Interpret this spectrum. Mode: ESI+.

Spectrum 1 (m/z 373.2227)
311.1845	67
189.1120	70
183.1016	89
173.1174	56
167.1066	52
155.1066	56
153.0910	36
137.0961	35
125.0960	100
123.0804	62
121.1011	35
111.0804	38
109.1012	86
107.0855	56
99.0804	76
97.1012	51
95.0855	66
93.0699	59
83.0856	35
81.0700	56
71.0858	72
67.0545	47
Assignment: C19H33O7+; most likely C19H32O7 as [M+H]+. No structure assigned. (p = 0.87). Observed at 194 s.
Annotated peaks: 67.0545: C5H7+ | 71.0858: C5H11+ | 81.0700: C6H9+ | 83.0856: C6H11+ | 93.0699: C7H9+ | 95.0855: C7H11+ | 97.1012: C7H13+ | 99.0804: C6H11O+ | 107.0855: C8H11+ | 109.1012: C8H13+ | 111.0804: C7H11O+ | 137.0961: C9H13O+ | 153.0910: C9H13O2+ | 155.1066: C9H15O2+ | 167.1066: C10H15O2+ | 173.1174: C9H17O3+ | 183.1016: C10H15O3+ | 189.1120: C9H17O4+ | 311.1845: C17H27O5+

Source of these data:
Sample origin: Homo sapiens
Mass spectrometer: Q Exactive
Time: day 2
Method: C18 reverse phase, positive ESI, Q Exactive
Extract: ethanol-water (9:1)
Material: oral cavity swab
Keywords: SEED, untargeted metabolomics, fecal
